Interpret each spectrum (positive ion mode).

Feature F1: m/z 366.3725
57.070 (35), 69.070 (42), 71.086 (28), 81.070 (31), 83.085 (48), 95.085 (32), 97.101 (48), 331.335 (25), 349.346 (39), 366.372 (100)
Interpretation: Ion C24H48NO+, likely [M+H]+ of C24H47NO; structure open. Likely class: Fatty Acyls. Eluted at 9.8 min.
Peaks: 57.070 C4H9+; 69.070 C5H9+; 71.086 C5H11+; 81.070 C6H9+; 83.085 C6H11+; 95.085 C7H11+; 97.101 C7H13+; 331.335 C24H43+; 349.346 C24H45O+; 366.372 C24H48NO+ (precursor)

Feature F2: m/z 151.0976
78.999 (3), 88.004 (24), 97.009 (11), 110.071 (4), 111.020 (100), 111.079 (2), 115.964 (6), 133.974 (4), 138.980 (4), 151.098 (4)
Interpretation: Ion formula C7H11N4+; adduct and structure open. This scan alone may not settle the call. Much of the strong signal is not assigned to this ion. Eluted at 9.7 min.

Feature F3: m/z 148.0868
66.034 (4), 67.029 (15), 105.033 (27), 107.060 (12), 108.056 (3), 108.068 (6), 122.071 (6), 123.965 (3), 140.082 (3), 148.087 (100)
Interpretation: Best ion formula, uncertain: C8H10N3+. Eluted at 9.7 min.
Peaks: 66.034 C4H4N+; 67.029 C3H3N2+; 107.060 C6H7N2+; 108.056 C5H6N3+; 108.068 C6H8N2+•; 122.071 C6H8N3+; 148.087 C8H10N3+ (precursor)

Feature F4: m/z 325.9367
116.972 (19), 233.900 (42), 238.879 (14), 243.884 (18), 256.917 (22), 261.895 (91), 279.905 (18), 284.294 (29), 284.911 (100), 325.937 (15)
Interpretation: Reads as inorganic or metal-containing ion. Eluted at 9.8 min.

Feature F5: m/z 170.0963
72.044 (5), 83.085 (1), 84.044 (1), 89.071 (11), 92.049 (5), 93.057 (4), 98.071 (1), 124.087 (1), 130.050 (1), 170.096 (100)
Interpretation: Ion formula C12H12N+; adduct and structure open. Possibly formed in the source. Eluted at 9.8 min.

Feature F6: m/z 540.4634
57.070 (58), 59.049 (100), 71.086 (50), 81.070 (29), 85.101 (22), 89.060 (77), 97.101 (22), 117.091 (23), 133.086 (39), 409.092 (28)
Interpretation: By mass alone: 133.086 C6H13O3+, 117.091 C6H13O2+, 97.101 C7H13+, 89.060 C4H9O2+, 85.101 C6H13+, 81.070 C6H9+, 71.086 C5H11+, 59.049 C3H7O+, 57.070 C4H9+. Commonly read as 133.086 (polyethylene glycol unit), 89.060 (polyethylene glycol unit), though other structures fit. Formula: undetermined. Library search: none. Eluted at 9.7 min.

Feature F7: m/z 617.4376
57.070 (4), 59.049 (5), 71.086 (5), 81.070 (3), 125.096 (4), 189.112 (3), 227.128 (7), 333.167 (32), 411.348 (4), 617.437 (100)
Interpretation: Best ion formula, uncertain: C35H62NaO7+. This ion alone may not settle the call. Eluted at 9.8 min.
Peaks: 57.070 C4H9+; 59.049 C3H7O+; 71.086 C5H11+; 81.070 C6H9+; 125.096 C8H13O+; 189.112 C9H17O4+; 227.128 C12H19O4+; 333.167 C17H26NaO5+; 617.437 C35H62NaO7+ (precursor)

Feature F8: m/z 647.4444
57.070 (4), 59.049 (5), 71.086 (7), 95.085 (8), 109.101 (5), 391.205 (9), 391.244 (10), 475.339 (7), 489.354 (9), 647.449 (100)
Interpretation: By mass alone: 109.101 C8H13+, 95.085 C7H11+, 71.086 C5H11+, 59.049 C3H7O+, 57.070 C4H9+. Formula: undetermined. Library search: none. Eluted at 9.7 min.

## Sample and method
Source given for the study: built environment
Mass spectrometer: Q Exactive
Setting: office building
Method: C18 positive ESI Q Exactive Plus
Surface location: keypad
Material: metal surface swab
Extract: 50% ethanol
Title: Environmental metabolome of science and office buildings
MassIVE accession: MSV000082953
